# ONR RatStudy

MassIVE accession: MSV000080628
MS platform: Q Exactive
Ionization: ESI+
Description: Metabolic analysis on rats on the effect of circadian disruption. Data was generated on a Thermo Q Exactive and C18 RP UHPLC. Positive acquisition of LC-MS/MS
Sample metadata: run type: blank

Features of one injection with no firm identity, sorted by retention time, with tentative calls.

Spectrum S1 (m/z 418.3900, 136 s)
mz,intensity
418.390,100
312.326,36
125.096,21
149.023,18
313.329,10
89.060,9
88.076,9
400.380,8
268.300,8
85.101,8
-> Losses from the precursor: H2O to 400.380.

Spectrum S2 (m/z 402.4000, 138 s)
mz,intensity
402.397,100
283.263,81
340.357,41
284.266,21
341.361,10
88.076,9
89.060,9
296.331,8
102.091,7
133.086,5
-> No annotation.

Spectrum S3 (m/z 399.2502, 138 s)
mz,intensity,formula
199.073,100,C6H16O5P+
101.096,38,C6H13O+
299.162,38,C12H28O6P+
83.086,31,C6H11+
338.342,30,
283.263,28,
311.294,17,
143.011,15,C2H8O5P+
98.984,15,H4O4P+
88.076,12,
-> Likely Tri(butoxyethyl)phosphate, CCCCOCCOP(=O)(OCCOCCCC)OCCOCCCC (C18H39O7P, [M+H]+). Likely class: Organic phosphoric acids and derivatives.
Candidates for C18H39O7P [M+H]+, with the chance of each: Tri(butoxyethyl)phosphate, CCCCOCCOP(=O)(OCCOCCCC)OCCOCCCC 0.84; not listed 0.16

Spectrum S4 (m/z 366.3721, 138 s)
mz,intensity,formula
366.373,100,precursor
83.086,97,C6H11+
95.086,79,C7H11+
97.101,79,C7H13+
81.070,76,C6H9+
89.060,69,
109.101,52,C8H13+
349.346,51,C24H45O+
349.269,48,
135.117,46,C10H15+
-> C24H48NO+; most likely C24H47NO as [M+H]+. No structure assigned. Likely class: Fatty Acyls.

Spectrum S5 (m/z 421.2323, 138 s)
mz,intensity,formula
421.233,100,precursor
146.982,34,C2H5NaO4P+
321.144,33,C12H27NaO6P+
221.055,12,C6H15NaO5P+
151.087,11,
95.086,10,C7H11+
89.060,9,C4H9O2+
109.101,8,C8H13+
81.070,7,C6H9+
87.044,6,C4H7O2+
-> Likely Tri(butoxyethyl)phosphate, CCCCOCCOP(=O)(OCCOCCCC)OCCOCCCC (C18H39O7P, [M+Na]+). Likely class: Organic phosphoric acids and derivatives.
Candidates for C18H39O7P [M+Na]+, with the chance of each: Tri(butoxyethyl)phosphate, CCCCOCCOP(=O)(OCCOCCCC)OCCOCCCC 0.77; tris[2-(2-methylpropoxy)ethyl] phosphate, CC(C)COCCOP(=O)(OCCOCC(C)C)OCCOCC(C)C 0.05; tris(6-hydroxyhexyl) phosphate, O=P(OCCCCCCO)(OCCCCCCO)OCCCCCCO 0.04; not listed 0.14

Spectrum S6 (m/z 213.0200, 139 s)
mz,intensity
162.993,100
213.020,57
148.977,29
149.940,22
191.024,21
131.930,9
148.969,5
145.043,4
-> Reads as metal adduct ion.

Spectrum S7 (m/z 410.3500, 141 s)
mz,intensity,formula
89.060,100,
133.086,59,
239.149,30,C10H23O6+
85.101,24,C6H13+
393.322,22,C21H45O6+
177.113,15,
95.086,14,C7H11+
87.044,11,C4H7O2+
369.197,10,
81.070,10,C6H9+
-> Tentatively 2-[2-[2-[2-(2-undecoxyethoxy)ethoxy]ethoxy]ethoxy]ethanol, CCCCCCCCCCCOCCOCCOCCOCCOCCO or a related isomer (C21H44O6, [M+NH4]+). Likely class: Organooxygen compounds.
Candidates for C21H44O6 [M+NH4]+, with the chance of each: 2-[2-[2-[2-(2-undecoxyethoxy)ethoxy]ethoxy]ethoxy]ethanol, CCCCCCCCCCCOCCOCCOCCOCCOCCO 0.53; CC(C)CCCCCCCCOCCOCCOCCOCCOCCO 0.03; not listed 0.44

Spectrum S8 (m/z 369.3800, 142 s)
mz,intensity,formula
324.326,100,C21H42NO+
369.385,67,precursor
325.329,25,
95.086,11,C7H11+
81.070,10,C6H9+
109.101,7,C8H13+
121.101,6,C9H13+
83.086,6,C6H11+
123.117,5,C9H15+
135.117,5,C10H15+
-> Tentatively Stearamidopropyl dimethylamine, CCCCCCCCCCCCCCCCCC(=O)NCCCN(C)C or a related isomer (C23H48N2O, [M+H]+). A better scan would help confirm this.
Candidates for C23H48N2O [M+H]+, with the chance of each: Stearamidopropyl dimethylamine, CCCCCCCCCCCCCCCCCC(=O)NCCCN(C)C 0.70; N-[3-(dimethylamino)propyl]-16-methylheptadecanamide, CC(C)CCCCCCCCCCCCCCC(=O)NCCCN(C)C 0.03; not listed 0.27
